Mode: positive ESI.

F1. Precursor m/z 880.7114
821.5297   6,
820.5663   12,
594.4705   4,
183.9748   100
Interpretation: Tentative composition C52H99NO7P+. A better scan would help confirm this. Some main peaks are unassigned, so the spectrum may be mixed. Observed at 24.6 min.

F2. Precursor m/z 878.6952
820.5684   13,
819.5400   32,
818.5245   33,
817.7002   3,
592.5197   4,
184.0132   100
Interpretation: Tentative composition C52H97NO7P+. Observed at 23.8 min.

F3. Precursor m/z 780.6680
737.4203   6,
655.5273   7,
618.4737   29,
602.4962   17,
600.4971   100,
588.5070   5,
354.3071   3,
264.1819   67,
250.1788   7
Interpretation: C47H90NO7+; most likely C47H91NO8 as [M+H-H2O]+. No structure assigned. A better scan would help confirm this. Observed at 23.8 min.

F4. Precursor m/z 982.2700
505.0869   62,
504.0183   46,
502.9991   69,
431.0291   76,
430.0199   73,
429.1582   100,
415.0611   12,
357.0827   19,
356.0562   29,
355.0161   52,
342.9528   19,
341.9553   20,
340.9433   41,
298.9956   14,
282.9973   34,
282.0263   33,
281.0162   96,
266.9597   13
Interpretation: Reads as siloxane background ion. A better scan would help confirm this. Observed at 24.4 min.

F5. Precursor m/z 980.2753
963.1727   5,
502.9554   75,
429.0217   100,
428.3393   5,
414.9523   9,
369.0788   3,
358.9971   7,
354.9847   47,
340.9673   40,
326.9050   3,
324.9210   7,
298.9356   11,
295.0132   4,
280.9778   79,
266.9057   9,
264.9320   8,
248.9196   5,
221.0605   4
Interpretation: Reads as siloxane background ion. A better scan would help confirm this. Observed at 24.4 min.

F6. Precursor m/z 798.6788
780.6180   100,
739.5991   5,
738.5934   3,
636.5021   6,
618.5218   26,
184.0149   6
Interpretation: The ion is C47H92NO8+. A better scan would help confirm this. Some main peaks are unassigned, so the spectrum may be mixed. Observed at 23.8 min.

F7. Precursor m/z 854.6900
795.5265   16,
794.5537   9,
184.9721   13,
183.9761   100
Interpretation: Tentative composition C50H95NO7P+. The selected precursor is its M+2 isotope peak. Observed at 23.7 min.

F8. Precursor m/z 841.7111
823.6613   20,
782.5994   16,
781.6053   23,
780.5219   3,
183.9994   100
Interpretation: Probably SM 44:2;O2, C49H97N2O6P, as [M+H]+. A better scan would help confirm this. Observed at 24.2 min.

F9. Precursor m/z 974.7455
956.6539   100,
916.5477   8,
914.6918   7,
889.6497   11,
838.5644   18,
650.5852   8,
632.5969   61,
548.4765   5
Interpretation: The ion is C54H104NO13+. A better scan would help confirm this. Some main peaks are unassigned, so the spectrum may be mixed. Observed at 23.8 min.

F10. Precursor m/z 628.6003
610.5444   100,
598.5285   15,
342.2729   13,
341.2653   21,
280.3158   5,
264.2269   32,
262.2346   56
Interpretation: The ion is C42H78NO2+. A better scan would help confirm this. Some main peaks are unassigned, so the spectrum may be mixed. Observed at 23.5 min.

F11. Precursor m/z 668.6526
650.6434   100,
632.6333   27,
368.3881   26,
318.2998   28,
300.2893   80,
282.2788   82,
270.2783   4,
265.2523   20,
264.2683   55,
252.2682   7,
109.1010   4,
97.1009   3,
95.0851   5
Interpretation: Neutral losses: H2O to 650.6434, 2 H2O to 632.6333. Main product ions: 650.6434 C42H84NO3+, 282.2788 C18H36NO+. Probably Cer 42:0;O3, C42H85NO4, as [M+H]+. Observed at 24.6 min.

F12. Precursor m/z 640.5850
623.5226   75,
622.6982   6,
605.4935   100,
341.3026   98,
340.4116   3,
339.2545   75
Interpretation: The ion is C39H78NO5+. Some main peaks are unassigned, so the spectrum may be mixed. Observed at 24.1 min.

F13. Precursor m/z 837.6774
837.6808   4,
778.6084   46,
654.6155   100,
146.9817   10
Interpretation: Neutral losses: C3H9N to 778.6084. Peaks explained: 778.6084 C44H86NNaO6P+, 146.9817 C2H5NaO4P+. Probably SM 42:1;O2, C47H95N2O6P, as [M+Na]+. Observed at 24.0 min.

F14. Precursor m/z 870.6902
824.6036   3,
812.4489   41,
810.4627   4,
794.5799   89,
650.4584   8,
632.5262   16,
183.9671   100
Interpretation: Tentative composition C50H97NO8P+. A better scan would help confirm this. Some main peaks are unassigned, so the spectrum may be mixed. Observed at 24.2 min.

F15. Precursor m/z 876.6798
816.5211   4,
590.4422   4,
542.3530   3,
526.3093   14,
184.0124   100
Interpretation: Tentative composition C52H95NO7P+. A better scan would help confirm this. Observed at 23.5 min.

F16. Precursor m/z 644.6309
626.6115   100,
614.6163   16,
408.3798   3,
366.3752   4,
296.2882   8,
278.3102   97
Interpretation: The ion is C43H82NO2+. A better scan would help confirm this. Observed at 24.5 min.

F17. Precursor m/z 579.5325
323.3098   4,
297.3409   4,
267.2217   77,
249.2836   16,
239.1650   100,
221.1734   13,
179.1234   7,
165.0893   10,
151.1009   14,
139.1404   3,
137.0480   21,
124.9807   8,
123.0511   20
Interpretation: The ion is C37H71O4+. A better scan would help confirm this. Observed at 23.9 min.

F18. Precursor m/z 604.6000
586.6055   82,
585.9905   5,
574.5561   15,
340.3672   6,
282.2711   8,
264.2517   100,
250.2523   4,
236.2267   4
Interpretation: The ion is C40H78NO2+. A better scan would help confirm this. Some main peaks are unassigned, so the spectrum may be mixed. Observed at 24.2 min.

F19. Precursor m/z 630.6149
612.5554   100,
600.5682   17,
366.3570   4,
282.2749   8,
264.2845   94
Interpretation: Tentative composition C42H80NO2+. Some main peaks are unassigned, so the spectrum may be mixed. Observed at 24.2 min.

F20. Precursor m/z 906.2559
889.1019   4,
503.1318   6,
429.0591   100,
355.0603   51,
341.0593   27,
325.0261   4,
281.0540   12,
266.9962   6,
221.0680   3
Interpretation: Reads as siloxane background ion. A better scan would help confirm this. Observed at 23.9 min.

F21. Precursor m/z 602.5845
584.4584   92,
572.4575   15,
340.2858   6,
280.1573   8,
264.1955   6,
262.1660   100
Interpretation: The ion is C40H76NO2+. A better scan would help confirm this. Some main peaks are unassigned, so the spectrum may be mixed. Observed at 23.4 min.

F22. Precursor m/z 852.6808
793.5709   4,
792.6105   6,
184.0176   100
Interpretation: Tentative composition C50H95NO7P+. A better scan would help confirm this. Observed at 23.7 min.

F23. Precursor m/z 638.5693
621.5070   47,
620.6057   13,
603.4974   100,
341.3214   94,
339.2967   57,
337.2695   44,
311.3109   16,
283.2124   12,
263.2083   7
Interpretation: Tentative composition C39H76NO5+. Some main peaks are unassigned, so the spectrum may be mixed. Observed at 23.4 min.

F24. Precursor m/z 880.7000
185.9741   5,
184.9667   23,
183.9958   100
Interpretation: Tentative composition C52H97NO7P+. The selected precursor is its M+2 isotope peak. Observed at 23.6 min.

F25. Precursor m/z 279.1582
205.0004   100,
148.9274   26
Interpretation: The ion is C16H23O4+. A better scan would help confirm this. Some main peaks are unassigned, so the spectrum may be mixed. Observed at 24.5 min.

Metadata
Source: Homo sapiens
Mass spectrometer: LTQ Velos ETD
Run details: clinical group: undiagnosed disease network participant (proband or relative); method: LC-MS/MS lipidomics positive mode; material: blood plasma
Title: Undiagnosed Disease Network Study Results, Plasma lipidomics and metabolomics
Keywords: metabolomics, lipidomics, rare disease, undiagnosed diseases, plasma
